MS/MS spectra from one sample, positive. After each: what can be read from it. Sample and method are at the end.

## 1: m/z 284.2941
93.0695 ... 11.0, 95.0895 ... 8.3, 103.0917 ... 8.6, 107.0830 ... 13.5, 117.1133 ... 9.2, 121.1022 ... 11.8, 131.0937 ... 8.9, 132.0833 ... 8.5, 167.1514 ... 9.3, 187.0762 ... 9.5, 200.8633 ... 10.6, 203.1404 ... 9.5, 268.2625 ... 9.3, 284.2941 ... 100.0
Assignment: Ion formula probably C18H38NO+. Retention 8.8 min.

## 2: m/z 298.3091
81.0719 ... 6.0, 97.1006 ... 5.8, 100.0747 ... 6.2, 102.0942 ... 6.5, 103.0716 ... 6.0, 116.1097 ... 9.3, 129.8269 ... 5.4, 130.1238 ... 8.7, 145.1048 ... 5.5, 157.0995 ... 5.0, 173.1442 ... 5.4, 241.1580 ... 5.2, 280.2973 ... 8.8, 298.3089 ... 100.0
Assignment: Ion formula probably C19H40NO+. Retention 9.0 min.

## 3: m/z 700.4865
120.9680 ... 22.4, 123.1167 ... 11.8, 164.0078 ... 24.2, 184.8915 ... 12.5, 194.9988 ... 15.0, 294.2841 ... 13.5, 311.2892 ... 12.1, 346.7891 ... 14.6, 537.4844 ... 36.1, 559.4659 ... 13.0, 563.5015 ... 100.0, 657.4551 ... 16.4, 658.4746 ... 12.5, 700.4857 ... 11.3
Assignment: Probably PE 31:0, C36H72NO8P, as [M+Na]+. This ion alone may not settle the call. (p = 0.84). Retention 9.2 min.
Assigned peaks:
120.9680 C2H2O4P+
123.1167 C9H15+
164.0078 C2H8NNaO4P+
563.5015 C34H68NaO4+ (loss of C2H4NO4P)
658.4746 C34H70NNaO7P+ (loss of C2H2O)
700.4857 C36H72NNaO8P+ precursor

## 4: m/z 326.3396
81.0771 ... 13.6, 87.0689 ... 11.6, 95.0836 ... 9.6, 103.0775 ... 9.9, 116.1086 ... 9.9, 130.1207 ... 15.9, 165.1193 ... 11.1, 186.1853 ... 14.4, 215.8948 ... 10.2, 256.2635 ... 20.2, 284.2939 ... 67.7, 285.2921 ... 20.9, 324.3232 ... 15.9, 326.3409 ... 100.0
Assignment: Ion formula probably C21H44NO+. Retention 9.4 min.

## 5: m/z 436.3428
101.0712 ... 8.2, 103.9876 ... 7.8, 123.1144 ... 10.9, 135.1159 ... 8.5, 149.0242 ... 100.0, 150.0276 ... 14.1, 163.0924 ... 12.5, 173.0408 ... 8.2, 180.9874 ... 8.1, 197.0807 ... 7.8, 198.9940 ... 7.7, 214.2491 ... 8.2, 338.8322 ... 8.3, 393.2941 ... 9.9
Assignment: Ion formula probably C26H46NO4+. Class: Benzene and substituted derivatives. (p = 0.80). Retention 9.4 min.
Chance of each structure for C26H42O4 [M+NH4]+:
Dinonyl phthalate, CCCCCCCCCOC(=O)c1ccccc1C(=O)OCCCCCCCCC (0.04)
Octyl decyl phthalate, CCCCCCCCCCOC(=O)c1ccccc1C(=O)OCCCCCCCC (0.03)
Diisononyl phthalate, CC(C)CCCCCCOC(=O)c1ccccc1C(=O)OCCCCCCC(C)C (0.03)
other (0.90)
Assigned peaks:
135.1159 C10H15+
149.0242 C8H5O3+
197.0807 C10H13O4+

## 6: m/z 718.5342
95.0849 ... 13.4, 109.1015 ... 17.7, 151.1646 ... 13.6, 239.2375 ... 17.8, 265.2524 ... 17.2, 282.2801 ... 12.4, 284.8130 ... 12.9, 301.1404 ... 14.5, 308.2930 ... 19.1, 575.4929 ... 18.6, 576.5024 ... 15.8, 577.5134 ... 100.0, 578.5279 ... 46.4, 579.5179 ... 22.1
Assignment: Ion formula probably C39H77NO8P+. Class: Glycerophospholipids. (p = 0.82). Retention 9.8 min.
Assigned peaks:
95.0849 C7H11+
109.1015 C8H13+
239.2375 C16H31O+
265.2524 C18H33O+
282.2801 C18H36NO+
308.2930 C20H38NO+
576.5024 C36H66NO4+ (loss of C3H11O4P)
578.5279 C33H73NO4P+ (loss of C6H4O4)

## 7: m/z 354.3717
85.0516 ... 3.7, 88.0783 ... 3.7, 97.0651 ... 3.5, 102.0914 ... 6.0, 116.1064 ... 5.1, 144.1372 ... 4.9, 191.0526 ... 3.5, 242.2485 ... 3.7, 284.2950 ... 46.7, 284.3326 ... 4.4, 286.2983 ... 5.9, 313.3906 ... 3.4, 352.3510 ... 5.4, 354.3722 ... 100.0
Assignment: Likely formula C23H47NO ([M+H]+, ion C23H48NO+). Class: Fatty Acyls. (p = 0.84). Retention 9.8 min.
Chance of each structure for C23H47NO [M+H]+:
amylamine-C18:0, CCCCCCCCCCCCCCCCCC(=O)NCCCCC (0.10)
N-(3-methylbutyl)octadecanamide, CCCCCCCCCCCCCCCCCC(=O)NCCC(C)C (0.09)
N-octadecylpentanamide, CCCCCCCCCCCCCCCCCCNC(=O)CCCC (0.03)
other (0.78)
Assigned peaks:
97.0651 C6H9O+
102.0914 C5H12NO+
116.1064 C6H14NO+
144.1372 C8H18NO+
242.2485 C15H32NO+ (loss of C8H16)
284.2950 C18H38NO+ (loss of C5H10)
284.3326 C19H42N+ (loss of C4H6O)
354.3722 C23H48NO+ precursor

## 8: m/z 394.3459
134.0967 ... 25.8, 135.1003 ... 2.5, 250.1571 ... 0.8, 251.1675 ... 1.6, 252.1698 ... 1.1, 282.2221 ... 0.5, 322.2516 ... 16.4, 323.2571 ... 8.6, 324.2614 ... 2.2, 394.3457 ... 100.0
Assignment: [M+H]+ of C28H43N, probably DODPA, CC(C)(C)CC(C)(C)c1ccc(Nc2ccc(C(C)(C)CC(C)(C)C)cc2)cc1. Class: Benzene and substituted derivatives. (p = 0.70). Retention 10.1 min.
Chance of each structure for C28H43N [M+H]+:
DODPA, CC(C)(C)CC(C)(C)c1ccc(Nc2ccc(C(C)(C)CC(C)(C)C)cc2)cc1 (0.70)
CCCCCC(C)(C)c1ccc(Nc2ccc(C(C)(C)CCCCC)cc2)cc1 (0.12)
CCC(C)(C)C(C)(C)c1ccc(Nc2ccc(C(C)(C)C(C)(C)CC)cc2)cc1 (0.04)
other (0.14)
Assigned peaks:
134.0967 C9H12N+
322.2516 C23H32N+ (*C(C)(C)c1ccc(Nc2ccc(C(C)(C)CC(C)(C)C)cc2)cc1)
394.3457 C28H44N+ precursor

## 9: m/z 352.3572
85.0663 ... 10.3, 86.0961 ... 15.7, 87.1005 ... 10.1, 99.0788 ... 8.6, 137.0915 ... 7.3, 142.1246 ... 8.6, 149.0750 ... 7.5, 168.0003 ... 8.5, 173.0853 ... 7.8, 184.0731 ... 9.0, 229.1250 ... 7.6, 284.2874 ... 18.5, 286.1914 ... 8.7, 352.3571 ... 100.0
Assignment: Low-mass fragments fit 142.1246 C8H16NO+, 86.0961 C5H12N+. Formula: undetermined. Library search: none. Retention 10.2 min.

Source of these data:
Source given for the study: environmental samples
MS platform: maXis
Preparation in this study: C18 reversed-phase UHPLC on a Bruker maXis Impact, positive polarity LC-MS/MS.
Material: bacterial isolate
Setting: cave
Title: Cave Bacteria Metabolic Profiling
Accession: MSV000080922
